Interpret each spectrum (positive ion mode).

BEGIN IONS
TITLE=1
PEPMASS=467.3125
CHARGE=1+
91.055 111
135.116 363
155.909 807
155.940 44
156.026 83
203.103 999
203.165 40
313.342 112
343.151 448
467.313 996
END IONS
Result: Tentative composition C28H44NaO4+. RT = 12.0 min.
Fragment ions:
- 91.055 C7H7+
- 135.116 C10H15+
- 203.103 C11H16NaO2+
- 467.313 C28H44NaO4+ precursor

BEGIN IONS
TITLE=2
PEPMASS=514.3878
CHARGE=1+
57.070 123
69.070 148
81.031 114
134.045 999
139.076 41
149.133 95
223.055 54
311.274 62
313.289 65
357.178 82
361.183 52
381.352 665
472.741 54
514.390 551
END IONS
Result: Tentative composition C32H52NO4+. RT = 12.1 min.
Fragment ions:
- 57.070 C4H9+
- 69.070 C5H9+
- 134.045 C4H8NO4+
- 139.076 C8H11O2+
- 149.133 C11H17+
- 313.289 C23H37+
- 514.390 C32H52NO4+ precursor

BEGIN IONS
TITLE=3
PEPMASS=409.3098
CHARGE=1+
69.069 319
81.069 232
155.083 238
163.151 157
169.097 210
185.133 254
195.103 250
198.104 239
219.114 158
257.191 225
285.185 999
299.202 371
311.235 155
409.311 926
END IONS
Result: Tentative composition C28H41O2+. RT = 12.7 min

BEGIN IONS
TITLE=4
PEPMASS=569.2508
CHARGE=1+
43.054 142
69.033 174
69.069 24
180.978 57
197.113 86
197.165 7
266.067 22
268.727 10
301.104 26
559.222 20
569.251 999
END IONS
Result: Low-mass fragments fit 69.033 C4H5O+, 43.054 C3H7+. RT = 13.0 min

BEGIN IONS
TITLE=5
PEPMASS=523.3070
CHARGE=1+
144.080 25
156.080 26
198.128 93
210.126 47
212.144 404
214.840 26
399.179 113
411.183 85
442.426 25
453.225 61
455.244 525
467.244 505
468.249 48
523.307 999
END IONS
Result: Likely formula C33H38N4O2 ([M+H]+, ion C33H39N4O2+). RT = 13.0 min.
Chance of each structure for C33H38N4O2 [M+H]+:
- C=CC(C)(C)C12CC3C(=O)N4C(CC5(C(C)(C)C=C)c6ccccc6N(C)C45)C(=O)N3C1Nc1ccccc12 0.34
- C=CC(C)(C)C12CC3C(=O)N4C(CC5(C(C)(C)C=C)c6ccccc6NC45C)C(=O)N3C1Nc1ccccc12 0.12
- Streptoazine B, CC(C)=CCC12CC3C(=O)N4C(CC5(CC=C(C)C)c6ccccc6N(C)C45)C(=O)N3C1Nc1ccccc12 0.11
- something else 0.43
Fragment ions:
- 144.080 C10H10N+
- 156.080 C11H10N+
- 198.128 C14H16N+
- 212.144 C15H18N+
- 455.244 C28H31N4O2+
- 467.244 C29H31N4O2+
- 523.307 C33H39N4O2+ precursor

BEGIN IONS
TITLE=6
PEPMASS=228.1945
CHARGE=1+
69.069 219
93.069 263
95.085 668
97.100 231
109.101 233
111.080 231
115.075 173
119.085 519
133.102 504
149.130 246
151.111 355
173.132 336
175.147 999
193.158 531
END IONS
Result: Tentative composition C13H26NO2+. A better scan would help confirm this. RT = 13.3 min.
Fragment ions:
- 69.069 C5H9+
- 93.069 C7H9+
- 95.085 C7H11+
- 97.100 C7H13+
- 109.101 C8H13+
- 111.080 C7H11O+
- 115.075 C6H11O2+
- 119.085 C9H11+
- 151.111 C10H15O+
- 175.147 C13H19+
- 193.158 C13H21O+

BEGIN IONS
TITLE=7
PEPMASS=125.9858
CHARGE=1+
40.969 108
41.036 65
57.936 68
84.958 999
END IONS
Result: Reads as inorganic or metal-containing ion. RT = 13.6 min

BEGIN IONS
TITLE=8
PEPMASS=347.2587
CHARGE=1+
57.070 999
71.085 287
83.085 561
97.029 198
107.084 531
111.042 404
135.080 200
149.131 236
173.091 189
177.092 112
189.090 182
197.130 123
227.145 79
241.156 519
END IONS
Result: Tentative composition C22H35O3+. A better scan would help confirm this. RT = 13.8 min.
Fragment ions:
- 57.070 C4H9+
- 71.085 C5H11+
- 83.085 C6H11+
- 97.029 C5H5O2+
- 135.080 C9H11O+
- 149.131 C11H17+
- 189.090 C12H13O2+

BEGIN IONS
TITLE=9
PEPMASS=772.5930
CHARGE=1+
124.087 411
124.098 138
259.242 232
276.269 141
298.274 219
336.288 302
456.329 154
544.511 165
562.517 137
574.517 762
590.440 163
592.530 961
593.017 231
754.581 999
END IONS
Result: Likely the lipid HexCer 37:2;O4 (C43H81NO10, [M+H]+). RT = 14.5 min.
Fragment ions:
- 259.242 C19H31+
- 298.274 C18H36NO2+
- 336.288 C21H38NO2+
- 562.517 C36H68NO3+
- 574.517 C37H68NO3+
- 592.530 C37H70NO4+
- 754.581 C43H80NO9+

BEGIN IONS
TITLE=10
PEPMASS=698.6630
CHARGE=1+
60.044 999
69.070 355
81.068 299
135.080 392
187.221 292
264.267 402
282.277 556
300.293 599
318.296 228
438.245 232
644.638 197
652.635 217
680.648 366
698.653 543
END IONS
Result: Low-mass fragments fit 135.080 C9H11O+, 60.044 C2H6NO+. RT = 16.5 min

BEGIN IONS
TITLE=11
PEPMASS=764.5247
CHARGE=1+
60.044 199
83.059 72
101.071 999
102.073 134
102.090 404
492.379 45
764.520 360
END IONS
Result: Low-mass fragments fit 101.071 C4H9N2O+, 60.044 C2H6NO+. RT = 16.7 min

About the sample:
Sample origin: Aspergillus section Flavi
Mass spectrometer: Agilent Quadrupole Time-of-Flight LC/MS
Time: 7 days
Medium: Czapek yeast agar (CYA)
Extract: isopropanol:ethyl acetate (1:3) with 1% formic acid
Material: agar culture plugs
Dataset: Chemodiversity in Aspergillus section Flavi
